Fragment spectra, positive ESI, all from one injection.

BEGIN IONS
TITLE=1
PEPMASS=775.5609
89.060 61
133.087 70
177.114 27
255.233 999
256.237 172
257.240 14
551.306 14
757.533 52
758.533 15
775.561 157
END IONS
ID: Tentative composition C39H81O14+. The selected precursor is its M+2 isotope peak. tR 6.8 min.

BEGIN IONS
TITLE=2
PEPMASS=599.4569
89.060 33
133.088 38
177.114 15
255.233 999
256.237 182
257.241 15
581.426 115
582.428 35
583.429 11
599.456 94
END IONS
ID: Tentative composition C31H65O10+. The selected precursor is its M+2 isotope peak. tR 6.9 min.

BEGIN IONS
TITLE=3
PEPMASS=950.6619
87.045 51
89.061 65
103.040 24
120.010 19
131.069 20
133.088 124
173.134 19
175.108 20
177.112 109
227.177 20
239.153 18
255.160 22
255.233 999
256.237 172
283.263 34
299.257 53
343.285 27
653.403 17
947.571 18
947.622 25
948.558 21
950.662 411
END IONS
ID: Likely CCCCCCCCCCCCCC(=O)OCCOCCOCCOCCOCCOCCOCCOCCOCCOCCOCCOCCOCCOCCOCCOCCO or a close isomer (C46H92O18, [M+NH4]+). Class: Fatty Acyls. tR 6.8 min.
Fragment ions: 950.662: C46H96NO18+ (precursor); 299.257: C18H35O3+; 255.233: C16H31O2+
Ranked candidates for C46H92O18 [M+NH4]+: 72% CCCCCCCCCCCCCC(=O)OCCOCCOCCOCCOCCOCCOCCOCCOCCOCCOCCOCCOCCOCCOCCOCCO; 28% something else

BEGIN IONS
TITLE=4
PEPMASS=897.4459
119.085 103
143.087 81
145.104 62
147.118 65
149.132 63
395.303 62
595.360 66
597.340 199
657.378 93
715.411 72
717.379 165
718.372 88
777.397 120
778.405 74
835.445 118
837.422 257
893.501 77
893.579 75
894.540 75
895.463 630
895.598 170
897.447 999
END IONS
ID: Tentative composition C43H70NaO18+. This scan alone may not settle the call. tR 6.7 min.
Fragment ions: 897.447: C43H70NaO18+ (precursor); 837.422: C41H66NaO16+ loss of C2H4O2; 835.445: C42H68NaO15+ loss of CH2O3; 778.405: C39H63NaO14+•; 777.397: C39H62NaO14+; 717.379: C37H58NaO12+; 657.378: C32H58NaO12+; 597.340: C33H50NaO8+; 595.360: C34H52NaO7+; 149.132: C11H17+; 119.085: C9H11+

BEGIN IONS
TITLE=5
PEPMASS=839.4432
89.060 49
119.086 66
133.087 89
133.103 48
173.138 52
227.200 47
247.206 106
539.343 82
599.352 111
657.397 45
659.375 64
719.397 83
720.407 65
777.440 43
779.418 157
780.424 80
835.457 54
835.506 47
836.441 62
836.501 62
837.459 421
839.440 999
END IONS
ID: Tentative composition C41H68NaO16+. This scan alone may not settle the call. tR 6.7 min.
Fragment ions: 839.440: C41H68NaO16+ (precursor); 779.418: C39H64NaO14+ loss of C2H4O2; 777.440: C40H66NaO13+ loss of CH2O3; 659.375: C35H56NaO10+; 599.352: C33H52NaO8+; 539.343: C26H51O11+; 247.206: C17H27O+; 227.200: C14H27O2+; 119.086: C9H11+; 89.060: C4H9O2+

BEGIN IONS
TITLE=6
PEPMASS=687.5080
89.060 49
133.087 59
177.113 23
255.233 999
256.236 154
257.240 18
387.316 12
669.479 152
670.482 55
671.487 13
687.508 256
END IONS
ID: Tentative composition C35H73O12+. The selected precursor is its M+2 isotope peak. tR 6.9 min.

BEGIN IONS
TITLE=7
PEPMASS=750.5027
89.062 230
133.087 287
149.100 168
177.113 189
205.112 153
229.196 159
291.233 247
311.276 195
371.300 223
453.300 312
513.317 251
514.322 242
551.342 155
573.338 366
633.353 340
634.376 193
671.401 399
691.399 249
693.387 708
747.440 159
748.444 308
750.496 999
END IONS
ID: Unknown. tR 6.8 min.

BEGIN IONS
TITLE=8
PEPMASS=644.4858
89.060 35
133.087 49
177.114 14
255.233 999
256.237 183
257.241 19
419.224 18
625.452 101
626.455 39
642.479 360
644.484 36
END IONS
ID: Tentative composition C34H71KNO7+. This ion alone may not settle the call. tR 6.9 min.

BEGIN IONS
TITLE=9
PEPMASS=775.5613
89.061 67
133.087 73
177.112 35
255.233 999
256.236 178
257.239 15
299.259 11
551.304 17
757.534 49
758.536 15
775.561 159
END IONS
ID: Tentative composition C39H81O14+. The selected precursor is its M+2 isotope peak. tR 6.9 min.

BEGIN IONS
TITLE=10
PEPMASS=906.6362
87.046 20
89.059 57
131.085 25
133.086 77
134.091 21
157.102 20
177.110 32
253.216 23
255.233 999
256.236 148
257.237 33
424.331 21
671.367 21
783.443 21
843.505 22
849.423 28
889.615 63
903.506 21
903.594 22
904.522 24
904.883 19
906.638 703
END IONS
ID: Tentative composition C44H92NO17+. This ion alone may not settle the call. tR 6.8 min.
Fragment ions: 906.638: C44H92NO17+ (precursor); 255.233: C16H31O2+; 89.059: C4H9O2+

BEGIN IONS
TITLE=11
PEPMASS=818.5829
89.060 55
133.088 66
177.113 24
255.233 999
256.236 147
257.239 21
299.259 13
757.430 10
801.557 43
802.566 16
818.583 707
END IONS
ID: Likely CCCCCCCCCCCCCC(=O)OCCOCCOCCOCCOCCOCCOCCOCCOCCOCCOCCOCCOCCO or a close isomer (C40H80O15, [M+NH4]+). Class: Fatty Acyls. tR 6.8 min.
Fragment ions: 818.583: C40H84NO15+ (precursor); 801.557: C40H81O15+ loss of NH3; 255.233: C16H31O2+; 89.060: C4H9O2+
Ranked candidates for C40H80O15 [M+NH4]+: 78% CCCCCCCCCCCCCC(=O)OCCOCCOCCOCCOCCOCCOCCOCCOCCOCCOCCOCCOCCO; 22% something else

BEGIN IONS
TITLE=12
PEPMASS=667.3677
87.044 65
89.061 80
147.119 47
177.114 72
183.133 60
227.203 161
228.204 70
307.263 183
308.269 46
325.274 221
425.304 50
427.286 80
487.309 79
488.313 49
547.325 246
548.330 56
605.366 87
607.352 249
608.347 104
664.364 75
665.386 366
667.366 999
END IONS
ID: Low-mass fragments fit 87.044 C4H7O2+. tR 6.7 min.

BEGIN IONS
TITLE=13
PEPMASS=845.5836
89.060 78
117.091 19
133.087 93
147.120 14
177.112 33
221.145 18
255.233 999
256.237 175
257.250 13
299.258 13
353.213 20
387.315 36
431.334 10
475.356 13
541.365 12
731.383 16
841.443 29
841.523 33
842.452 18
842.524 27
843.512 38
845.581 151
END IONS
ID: Tentative composition C42H85O16+. This ion alone may not settle the call. tR 6.8 min.

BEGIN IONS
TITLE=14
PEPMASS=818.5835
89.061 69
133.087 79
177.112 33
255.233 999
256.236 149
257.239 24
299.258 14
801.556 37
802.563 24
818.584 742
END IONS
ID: Tentative composition C40H84NO15+. This scan alone may not settle the call. tR 6.8 min.

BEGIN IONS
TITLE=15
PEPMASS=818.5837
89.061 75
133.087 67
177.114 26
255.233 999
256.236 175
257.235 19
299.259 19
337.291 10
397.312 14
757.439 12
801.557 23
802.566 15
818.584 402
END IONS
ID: Tentative composition C40H84NO15+. This scan alone may not settle the call. tR 6.8 min.

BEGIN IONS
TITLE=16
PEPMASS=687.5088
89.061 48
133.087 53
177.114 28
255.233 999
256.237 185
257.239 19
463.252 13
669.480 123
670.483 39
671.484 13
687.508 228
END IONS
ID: Tentative composition C35H73O12+. The selected precursor is its M+2 isotope peak. tR 6.9 min.

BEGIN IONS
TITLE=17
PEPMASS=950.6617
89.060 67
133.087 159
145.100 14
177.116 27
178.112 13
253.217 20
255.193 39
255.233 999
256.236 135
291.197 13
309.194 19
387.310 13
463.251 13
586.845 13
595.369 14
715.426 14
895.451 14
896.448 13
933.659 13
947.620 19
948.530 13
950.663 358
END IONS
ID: Likely CCCCCCCCCCCCCC(=O)OCCOCCOCCOCCOCCOCCOCCOCCOCCOCCOCCOCCOCCOCCOCCOCCO or a close isomer (C46H92O18, [M+NH4]+). Class: Fatty Acyls. tR 6.8 min.
Fragment ions: 950.663: C46H96NO18+ (precursor); 255.233: C16H31O2+; 89.060: C4H9O2+
Ranked candidates for C46H92O18 [M+NH4]+: 72% CCCCCCCCCCCCCC(=O)OCCOCCOCCOCCOCCOCCOCCOCCOCCOCCOCCOCCOCCOCCOCCOCCO; 28% something else

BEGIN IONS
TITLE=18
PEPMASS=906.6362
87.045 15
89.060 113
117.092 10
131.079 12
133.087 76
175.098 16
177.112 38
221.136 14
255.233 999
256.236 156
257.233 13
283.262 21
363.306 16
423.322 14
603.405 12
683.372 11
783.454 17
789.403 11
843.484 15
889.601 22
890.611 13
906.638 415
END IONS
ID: Tentative composition C44H92NO17+. This ion alone may not settle the call. tR 6.8 min.

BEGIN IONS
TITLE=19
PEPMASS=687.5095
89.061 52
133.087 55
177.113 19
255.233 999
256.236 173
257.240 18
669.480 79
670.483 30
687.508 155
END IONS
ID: Tentative composition C35H73O12+. The selected precursor is its M+2 isotope peak. tR 6.9 min.

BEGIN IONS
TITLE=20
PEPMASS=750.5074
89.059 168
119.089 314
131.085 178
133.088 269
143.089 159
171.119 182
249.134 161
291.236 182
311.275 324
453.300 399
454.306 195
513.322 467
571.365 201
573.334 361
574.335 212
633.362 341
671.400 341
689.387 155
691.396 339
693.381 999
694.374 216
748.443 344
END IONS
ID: Tentative composition C42H73NO8P+. tR 6.7 min.

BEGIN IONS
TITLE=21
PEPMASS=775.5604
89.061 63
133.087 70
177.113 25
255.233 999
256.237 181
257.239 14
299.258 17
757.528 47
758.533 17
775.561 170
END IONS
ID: Tentative composition C39H81O14+. The selected precursor is its M+2 isotope peak. tR 6.8 min.

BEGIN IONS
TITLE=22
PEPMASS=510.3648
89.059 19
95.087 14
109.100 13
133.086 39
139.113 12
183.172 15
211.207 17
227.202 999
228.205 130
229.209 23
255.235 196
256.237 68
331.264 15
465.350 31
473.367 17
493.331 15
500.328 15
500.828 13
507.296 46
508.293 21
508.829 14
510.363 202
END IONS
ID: Tentative composition C25H52NO9+. This scan alone may not settle the call. tR 6.8 min.

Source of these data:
Sample origin: Homo sapiens
Mass spectrometer: maXis impact HD
Method: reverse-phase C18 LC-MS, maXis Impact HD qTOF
Extract: 90% ethanol-water
Material: stool (fecal swab)
Study: American Gut Phase 1 - Metabolomics
Tags: human, stool, fecal, metabolome
